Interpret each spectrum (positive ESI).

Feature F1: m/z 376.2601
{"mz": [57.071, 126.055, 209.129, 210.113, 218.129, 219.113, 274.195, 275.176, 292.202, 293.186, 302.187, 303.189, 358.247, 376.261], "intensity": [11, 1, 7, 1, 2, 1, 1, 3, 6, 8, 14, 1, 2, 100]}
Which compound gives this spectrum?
[M+H]+ of C21H33N3O3, probably CC(C)(C)C(=O)Nc1cc(NC(=O)C(C)(C)C)cc(NC(=O)C(C)(C)C)c1. Likely class: Benzene and substituted derivatives. Confidence 0.76. tR 5.3 min.
Peak formulas, by exact mass: m/z 57.071 C4H9+; m/z 126.055 C6H8NO2+; m/z 209.129 C11H17N2O2+; m/z 210.113 C11H16NO3+; m/z 218.129 C12H16N3O+; m/z 219.113 C12H15N2O2+; m/z 275.176 C16H23N2O2+; m/z 292.202 C16H26N3O2+ (loss of C5H8O); m/z 293.186 C16H25N2O3+ (loss of C5H9N); m/z 302.187 C17H24N3O2+ (loss of C4H10O); m/z 376.261 C21H34N3O3+ precursor
Possible structures for C21H33N3O3 [M+H]+ (probability): CC(C)(C)C(=O)Nc1cc(NC(=O)C(C)(C)C)cc(NC(=O)C(C)(C)C)c1 (0.76); none of these (0.24)

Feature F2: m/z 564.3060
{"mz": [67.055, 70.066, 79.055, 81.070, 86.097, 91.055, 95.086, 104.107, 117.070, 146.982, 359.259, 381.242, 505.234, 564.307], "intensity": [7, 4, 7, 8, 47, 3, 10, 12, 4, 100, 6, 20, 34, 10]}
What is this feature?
Probably LPC 20:5, C28H48NO7P, as [M+Na]+. Confidence 0.81. tR 5.7 min.
Peak formulas, by exact mass: m/z 67.055 C5H7+; m/z 70.066 C4H8N+; m/z 79.055 C6H7+; m/z 81.070 C6H9+; m/z 86.097 C5H12N+; m/z 95.086 C7H11+; m/z 104.107 C5H14NO+; m/z 146.982 C2H5NaO4P+; m/z 359.259 C23H35O3+; m/z 505.234 C25H39NaO7P+ (loss of C3H9N); m/z 564.307 C28H48NNaO7P+ precursor

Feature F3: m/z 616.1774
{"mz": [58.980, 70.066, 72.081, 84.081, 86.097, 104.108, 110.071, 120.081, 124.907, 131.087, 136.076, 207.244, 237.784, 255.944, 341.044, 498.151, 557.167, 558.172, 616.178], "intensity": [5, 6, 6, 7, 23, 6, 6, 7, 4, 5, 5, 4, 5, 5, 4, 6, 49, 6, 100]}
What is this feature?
Low-mass fragments fit 136.076 C8H10NO+, 120.081 C8H10N+, 110.071 C5H8N3+, 104.108 C5H14NO+, 86.097 C5H12N+, 84.081 C5H10N+, 72.081 C4H10N+, 70.066 C4H8N+. tR 5.9 min.

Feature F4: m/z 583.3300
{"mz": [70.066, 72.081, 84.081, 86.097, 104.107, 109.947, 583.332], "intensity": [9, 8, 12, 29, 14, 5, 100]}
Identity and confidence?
Low-mass fragments fit 104.107 C5H14NO+, 86.097 C5H12N+, 84.081 C5H10N+, 72.081 C4H10N+, 70.066 C4H8N+. tR 5.7 min.

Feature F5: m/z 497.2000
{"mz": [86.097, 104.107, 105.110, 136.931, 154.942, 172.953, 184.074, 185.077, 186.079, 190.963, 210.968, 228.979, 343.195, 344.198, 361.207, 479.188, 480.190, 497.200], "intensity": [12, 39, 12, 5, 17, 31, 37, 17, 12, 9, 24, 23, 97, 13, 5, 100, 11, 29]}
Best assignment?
Low-mass fragments fit 104.107 C5H14NO+, 86.097 C5H12N+. tR 5.9 min.

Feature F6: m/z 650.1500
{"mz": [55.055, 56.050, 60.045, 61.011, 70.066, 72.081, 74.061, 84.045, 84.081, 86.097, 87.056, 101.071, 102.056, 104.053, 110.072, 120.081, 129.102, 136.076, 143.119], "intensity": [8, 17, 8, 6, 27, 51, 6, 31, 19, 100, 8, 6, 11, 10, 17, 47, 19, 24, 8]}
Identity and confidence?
Low-mass fragments fit 143.119 C7H15N2O+, 136.076 C8H10NO+, 120.081 C8H10N+, 110.072 C5H8N3+, 102.056 C4H8NO2+, 101.071 C4H9N2O+, 87.056 C3H7N2O+, 86.097 C5H12N+, 84.081 C5H10N+, 84.045 C4H6NO+, 74.061 C3H8NO+, 72.081 C4H10N+, 70.066 C4H8N+, 60.045 C2H6NO+, 56.050 C3H6N+, 55.055 C4H7+. tR 5.2 min.

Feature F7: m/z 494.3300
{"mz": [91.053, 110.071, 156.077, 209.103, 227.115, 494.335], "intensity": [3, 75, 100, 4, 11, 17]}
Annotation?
Low-mass fragments fit 156.077 C6H10N3O2+, 110.071 C5H8N3+. tR 5.3 min.

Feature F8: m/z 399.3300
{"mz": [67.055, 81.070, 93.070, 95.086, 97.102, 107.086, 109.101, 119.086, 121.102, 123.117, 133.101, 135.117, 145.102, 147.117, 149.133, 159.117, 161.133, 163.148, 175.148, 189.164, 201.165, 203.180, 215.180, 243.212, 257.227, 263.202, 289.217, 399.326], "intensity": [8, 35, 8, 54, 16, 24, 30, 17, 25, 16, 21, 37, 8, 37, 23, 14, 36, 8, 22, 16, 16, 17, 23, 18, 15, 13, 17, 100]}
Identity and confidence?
Low-mass fragments fit 163.148 C12H19+, 161.133 C12H17+, 159.117 C12H15+, 149.133 C11H17+, 147.117 C11H15+, 145.102 C11H13+, 135.117 C10H15+, 133.101 C10H13+, 123.117 C9H15+, 121.102 C9H13+, 119.086 C9H11+, 109.101 C8H13+, 107.086 C8H11+, 97.102 C7H13+, 95.086 C7H11+, 93.070 C7H9+, 81.070 C6H9+, 67.055 C5H7+. Candidate ion formulas, none certain: C24H47O2S+, score 0.08. tR 5.8 min.

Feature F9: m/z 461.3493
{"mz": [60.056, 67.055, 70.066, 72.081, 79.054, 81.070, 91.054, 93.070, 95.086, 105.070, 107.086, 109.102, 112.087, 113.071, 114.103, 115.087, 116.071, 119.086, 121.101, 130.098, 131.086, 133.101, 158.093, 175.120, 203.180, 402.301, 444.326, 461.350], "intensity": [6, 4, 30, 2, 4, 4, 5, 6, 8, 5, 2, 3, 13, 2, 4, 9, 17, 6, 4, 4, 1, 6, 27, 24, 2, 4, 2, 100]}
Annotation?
Probably FA 20:4 amide of arginine, C26H44N4O3, as [M+H]+. Confidence 0.79. tR 5.8 min.
Peak formulas, by exact mass: m/z 67.055 C5H7+; m/z 70.066 C4H8N+; m/z 72.081 C4H10N+; m/z 79.054 C6H7+; m/z 81.070 C6H9+; m/z 91.054 C7H7+; m/z 93.070 C7H9+; m/z 95.086 C7H11+; m/z 105.070 C8H9+; m/z 107.086 C8H11+; m/z 109.102 C8H13+; m/z 112.087 C5H10N3+; m/z 113.071 C5H9N2O+; m/z 114.103 C5H12N3+; m/z 115.087 C5H11N2O+; m/z 116.071 C5H10NO2+; m/z 119.086 C9H11+; m/z 121.101 C9H13+; m/z 130.098 C5H12N3O+; m/z 131.086 C10H11+; m/z 133.101 C10H13+; m/z 158.093 C6H12N3O2+; m/z 175.120 C6H15N4O2+; m/z 203.180 C15H23+; m/z 402.301 C25H40NO3+ (loss of CH5N3); m/z 461.350 C26H45N4O3+ precursor

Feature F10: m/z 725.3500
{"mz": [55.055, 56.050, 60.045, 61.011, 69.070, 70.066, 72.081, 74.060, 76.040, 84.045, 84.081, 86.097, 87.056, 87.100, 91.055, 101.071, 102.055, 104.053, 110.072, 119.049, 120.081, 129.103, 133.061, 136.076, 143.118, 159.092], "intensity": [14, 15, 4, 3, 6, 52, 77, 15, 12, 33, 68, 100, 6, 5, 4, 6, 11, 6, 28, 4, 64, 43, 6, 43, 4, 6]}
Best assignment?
Low-mass fragments fit 159.092 C10H11N2+, 136.076 C8H10NO+, 120.081 C8H10N+, 110.072 C5H8N3+, 102.055 C4H8NO2+, 101.071 C4H9N2O+, 87.056 C3H7N2O+, 86.097 C5H12N+, 84.081 C5H10N+, 84.045 C4H6NO+, 76.040 C2H6NO2+, 74.060 C3H8NO+, 72.081 C4H10N+, 70.066 C4H8N+, 69.070 C5H9+, 56.050 C3H6N+, 55.055 C4H7+. Candidate ion formulas, none certain: C35H53N2O14+, score 0.16. tR 5.4 min.

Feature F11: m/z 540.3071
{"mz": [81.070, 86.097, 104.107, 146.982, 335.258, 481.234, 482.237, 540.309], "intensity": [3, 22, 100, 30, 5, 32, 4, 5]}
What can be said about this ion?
C26H48NNaO7P+; most likely C26H48NO7P as [M+Na]+. No structure assigned. Likely class: Glycerophospholipids. Confidence 0.98. tR 5.7 min.
Peak formulas, by exact mass: m/z 86.097 C5H12N+; m/z 104.107 C5H14NO+; m/z 146.982 C2H5NaO4P+; m/z 335.258 C21H35O3+; m/z 481.234 C23H39NaO7P+ (loss of C3H9N); m/z 540.309 C26H48NNaO7P+ precursor

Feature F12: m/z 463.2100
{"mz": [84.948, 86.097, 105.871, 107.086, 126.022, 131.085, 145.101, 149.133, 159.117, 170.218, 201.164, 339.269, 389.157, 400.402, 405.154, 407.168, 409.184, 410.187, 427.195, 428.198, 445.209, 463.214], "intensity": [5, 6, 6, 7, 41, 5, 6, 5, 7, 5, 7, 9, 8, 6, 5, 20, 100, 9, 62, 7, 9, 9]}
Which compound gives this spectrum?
Low-mass fragments fit 159.117 C12H15+, 149.133 C11H17+, 131.085 C10H11+, 107.086 C8H11+, 86.097 C5H12N+. tR 5.1 min.

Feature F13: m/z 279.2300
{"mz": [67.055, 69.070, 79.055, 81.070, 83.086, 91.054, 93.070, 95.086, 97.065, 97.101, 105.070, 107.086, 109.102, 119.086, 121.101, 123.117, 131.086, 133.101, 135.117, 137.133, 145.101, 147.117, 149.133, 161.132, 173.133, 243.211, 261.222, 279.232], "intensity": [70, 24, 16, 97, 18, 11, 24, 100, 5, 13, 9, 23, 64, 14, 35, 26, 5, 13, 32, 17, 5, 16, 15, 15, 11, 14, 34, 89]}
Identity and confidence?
Low-mass fragments fit 161.132 C12H17+, 147.117 C11H15+, 119.086 C9H11+, 107.086 C8H11+, 97.101 C7H13+, 97.065 C6H9O+, 83.086 C6H11+, 79.055 C6H7+, 69.070 C5H9+, 67.055 C5H7+. Candidate ion formulas, none certain: C16H32NaO2+, score 0.20. tR 5.3 min.

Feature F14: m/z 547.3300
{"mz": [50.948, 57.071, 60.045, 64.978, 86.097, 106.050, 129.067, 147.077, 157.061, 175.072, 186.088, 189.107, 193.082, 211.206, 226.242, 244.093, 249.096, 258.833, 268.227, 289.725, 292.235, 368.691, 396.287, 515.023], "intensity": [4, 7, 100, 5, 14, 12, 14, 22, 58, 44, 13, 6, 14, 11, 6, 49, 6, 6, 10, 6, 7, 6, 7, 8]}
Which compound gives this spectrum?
Low-mass fragments fit 157.061 C6H9N2O3+, 129.067 C5H9N2O2+, 106.050 C3H8NO3+, 86.097 C5H12N+, 60.045 C2H6NO+, 57.071 C4H9+. tR 5.5 min.

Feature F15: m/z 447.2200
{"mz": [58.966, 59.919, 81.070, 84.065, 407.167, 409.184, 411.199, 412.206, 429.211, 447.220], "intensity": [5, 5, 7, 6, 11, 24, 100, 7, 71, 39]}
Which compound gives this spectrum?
Best ion formula, uncertain: C26H28FN4O2+. This scan alone may not settle the call. Confidence 0.78. tR 5.6 min.
Peak formulas, by exact mass: m/z 81.070 C6H9+; m/z 411.199 C26H24FN4+ (loss of 2 H2O); m/z 429.211 C26H26FN4O+ (loss of H2O); m/z 447.220 C26H28FN4O2+ precursor

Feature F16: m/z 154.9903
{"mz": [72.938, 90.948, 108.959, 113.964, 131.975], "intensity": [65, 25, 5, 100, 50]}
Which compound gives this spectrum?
Reads as inorganic or metal-containing ion. Confidence 0.80. tR 5.7 min.

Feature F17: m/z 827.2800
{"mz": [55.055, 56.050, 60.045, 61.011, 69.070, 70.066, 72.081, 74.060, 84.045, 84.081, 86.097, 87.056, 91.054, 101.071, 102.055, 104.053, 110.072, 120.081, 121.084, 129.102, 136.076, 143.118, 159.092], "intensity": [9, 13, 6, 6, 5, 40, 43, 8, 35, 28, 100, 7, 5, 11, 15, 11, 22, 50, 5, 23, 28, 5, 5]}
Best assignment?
Low-mass fragments fit 159.092 C10H11N2+, 143.118 C7H15N2O+, 136.076 C8H10NO+, 120.081 C8H10N+, 110.072 C5H8N3+, 102.055 C4H8NO2+, 101.071 C4H9N2O+, 91.054 C7H7+, 87.056 C3H7N2O+, 86.097 C5H12N+, 84.081 C5H10N+, 84.045 C4H6NO+, 74.060 C3H8NO+, 72.081 C4H10N+, 70.066 C4H8N+, 60.045 C2H6NO+, 56.050 C3H6N+, 55.055 C4H7+. tR 5.3 min.

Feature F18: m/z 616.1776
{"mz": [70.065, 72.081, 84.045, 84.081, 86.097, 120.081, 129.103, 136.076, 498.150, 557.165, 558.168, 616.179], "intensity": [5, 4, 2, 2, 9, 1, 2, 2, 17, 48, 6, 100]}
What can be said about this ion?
Low-mass fragments fit 86.097 C5H12N+, 84.081 C5H10N+, 72.081 C4H10N+, 70.065 C4H8N+. Candidate ion formulas, none certain: C28H30N3O13+, score 0.33. tR 5.4 min.

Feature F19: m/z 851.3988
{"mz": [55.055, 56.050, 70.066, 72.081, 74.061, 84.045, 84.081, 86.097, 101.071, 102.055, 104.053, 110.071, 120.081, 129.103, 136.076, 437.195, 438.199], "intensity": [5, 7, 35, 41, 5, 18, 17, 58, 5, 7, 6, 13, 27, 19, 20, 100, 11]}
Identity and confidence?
Low-mass fragments fit 136.076 C8H10NO+, 120.081 C8H10N+, 110.071 C5H8N3+, 102.055 C4H8NO2+, 86.097 C5H12N+, 84.081 C5H10N+, 84.045 C4H6NO+, 74.061 C3H8NO+, 72.081 C4H10N+, 70.066 C4H8N+, 56.050 C3H6N+, 55.055 C4H7+. tR 5.5 min.

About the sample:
Source: Mus musculus
Instrument: Q Exactive
Study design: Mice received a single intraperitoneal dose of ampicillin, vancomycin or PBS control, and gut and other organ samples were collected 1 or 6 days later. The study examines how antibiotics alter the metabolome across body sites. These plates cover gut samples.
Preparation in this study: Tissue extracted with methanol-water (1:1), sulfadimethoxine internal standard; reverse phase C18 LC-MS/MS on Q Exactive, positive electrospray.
Extract: methanol-water (1:1)
Method: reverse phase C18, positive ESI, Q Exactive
Dataset: ABX 3D Mouse Plates 1-16
Repository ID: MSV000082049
